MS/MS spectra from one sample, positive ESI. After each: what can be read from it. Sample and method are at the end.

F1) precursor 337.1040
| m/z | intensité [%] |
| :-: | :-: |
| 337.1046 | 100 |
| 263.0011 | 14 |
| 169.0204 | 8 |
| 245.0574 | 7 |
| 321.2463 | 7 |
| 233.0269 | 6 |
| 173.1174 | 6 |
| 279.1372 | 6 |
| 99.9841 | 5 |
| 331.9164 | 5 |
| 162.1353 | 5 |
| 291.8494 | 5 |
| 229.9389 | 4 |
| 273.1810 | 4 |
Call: Ion formula probably C18H18NaO5+. Another ion of the same compound would help confirm this. Eluted at 384 s.

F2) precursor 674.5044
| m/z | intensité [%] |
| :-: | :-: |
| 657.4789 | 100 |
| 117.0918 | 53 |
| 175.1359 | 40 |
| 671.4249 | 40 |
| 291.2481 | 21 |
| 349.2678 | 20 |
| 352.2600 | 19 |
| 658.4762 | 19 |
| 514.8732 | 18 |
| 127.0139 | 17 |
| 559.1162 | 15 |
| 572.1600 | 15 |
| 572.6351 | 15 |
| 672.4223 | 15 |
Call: Composition C33H72NO12+; not identified further. Another ion of the same compound would help confirm this. Eluted at 379 s.

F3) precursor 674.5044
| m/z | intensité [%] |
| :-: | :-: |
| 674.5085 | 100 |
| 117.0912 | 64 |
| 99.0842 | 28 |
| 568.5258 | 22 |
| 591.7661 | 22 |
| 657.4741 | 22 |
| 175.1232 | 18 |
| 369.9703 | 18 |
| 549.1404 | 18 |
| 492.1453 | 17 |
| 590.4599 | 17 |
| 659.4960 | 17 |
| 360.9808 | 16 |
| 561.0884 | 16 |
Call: Composition C33H72NO12+; not identified further. Another ion of the same compound would help confirm this. Eluted at 378 s.

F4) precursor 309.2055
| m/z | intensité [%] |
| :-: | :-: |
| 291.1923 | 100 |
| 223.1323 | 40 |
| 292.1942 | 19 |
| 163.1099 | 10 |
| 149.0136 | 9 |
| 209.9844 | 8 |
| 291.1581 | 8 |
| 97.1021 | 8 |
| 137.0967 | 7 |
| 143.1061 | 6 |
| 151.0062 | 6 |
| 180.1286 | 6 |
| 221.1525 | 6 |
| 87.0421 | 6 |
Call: Ion formula probably C18H29O4+. Confidence 0.63. Eluted at 386 s.
Assigned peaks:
  97.1021 C7H13+
  137.0967 C9H13O+
  143.1061 C8H15O2+
  163.1099 C11H15O+
  221.1525 C14H21O2+ (C4H8O2 lost)
  223.1323 C13H19O3+ (C5H10O lost)
  291.1923 C18H27O3+ (H2O lost)

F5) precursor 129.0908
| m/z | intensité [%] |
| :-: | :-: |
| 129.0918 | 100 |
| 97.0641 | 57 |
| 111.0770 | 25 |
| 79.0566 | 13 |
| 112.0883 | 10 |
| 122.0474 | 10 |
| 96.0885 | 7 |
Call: Likely formula C7H12O2 ([M+H]+, ion C7H13O2+). Confidence 0.73. Eluted at 371 s.
Possible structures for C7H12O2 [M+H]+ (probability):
  Methyl (Z)-3-hexenoate, CCC=CCC(=O)OC (0.26)
  4-Methoxycyclohexanone, COC1CCC(=O)CC1 (0.05)
  2-methoxycyclohexanone, COC1CCCCC1=O (0.04)
  5-methoxy-4-methylpent-4-en-2-one, COC=C(C)CC(C)=O (0.04)
  5-methoxyhex-5-en-2-one, C=C(CCC(C)=O)OC (0.03)
  none of these (0.58)
Assigned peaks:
  97.0641 C6H9O+ (CH4O lost)
  129.0918 C7H13O2+ precursor

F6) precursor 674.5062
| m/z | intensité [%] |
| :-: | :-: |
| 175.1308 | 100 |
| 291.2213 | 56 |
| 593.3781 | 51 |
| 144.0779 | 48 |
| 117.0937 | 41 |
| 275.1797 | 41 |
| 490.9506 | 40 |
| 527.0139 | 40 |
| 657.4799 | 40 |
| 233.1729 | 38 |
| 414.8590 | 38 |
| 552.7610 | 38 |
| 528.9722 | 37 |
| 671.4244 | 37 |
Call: Composition C33H72NO12+; not identified further. Another ion of the same compound would help confirm this. Much of the strong signal is not assigned to this ion. Eluted at 381 s.

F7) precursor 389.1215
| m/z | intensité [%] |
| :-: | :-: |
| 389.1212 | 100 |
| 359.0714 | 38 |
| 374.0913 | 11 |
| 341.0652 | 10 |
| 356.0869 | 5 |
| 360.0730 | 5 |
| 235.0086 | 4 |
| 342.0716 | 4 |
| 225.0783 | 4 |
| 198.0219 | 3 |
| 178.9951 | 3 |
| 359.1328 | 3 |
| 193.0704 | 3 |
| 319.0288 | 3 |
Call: Likely formula C20H20O8 ([M+H]+, ion C20H21O8+). Likely class: Flavonoids. Confidence 0.87. Eluted at 364 s.
Possible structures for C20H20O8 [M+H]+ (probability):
  5-Demethylnobiletin, COc1ccc(-c2cc(=O)c3c(O)c(OC)c(OC)c(OC)c3o2)cc1OC (0.07)
  4'-hydroxy-3',5,6,7,8-pentamethoxyflavone, COc1cc(-c2cc(=O)c3c(OC)c(OC)c(OC)c(OC)c3o2)ccc1O (0.04)
  none of these (0.89)
Assigned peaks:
  193.0704 C7H13O6+
  341.0652 C18H13O7+ (C2H8O lost)
  359.0714 C18H15O8+ (C2H6 lost)
  389.1212 C20H21O8+ precursor

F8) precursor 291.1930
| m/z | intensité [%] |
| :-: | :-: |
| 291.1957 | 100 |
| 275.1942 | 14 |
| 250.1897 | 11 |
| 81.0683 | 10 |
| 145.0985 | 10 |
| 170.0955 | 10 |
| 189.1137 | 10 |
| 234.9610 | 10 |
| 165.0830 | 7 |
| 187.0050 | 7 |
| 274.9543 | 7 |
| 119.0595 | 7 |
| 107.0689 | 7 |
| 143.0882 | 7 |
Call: Ion formula probably C18H27O3+. This scan alone may not settle the call. Eluted at 386 s.

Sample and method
Organism: Citrus sinensis
MS platform: maXis 4G
Sample: extract: ethanol (100%); material: leaf
Project: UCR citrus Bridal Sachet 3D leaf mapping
Keywords: citrus, orange, HLB, greening, leaf
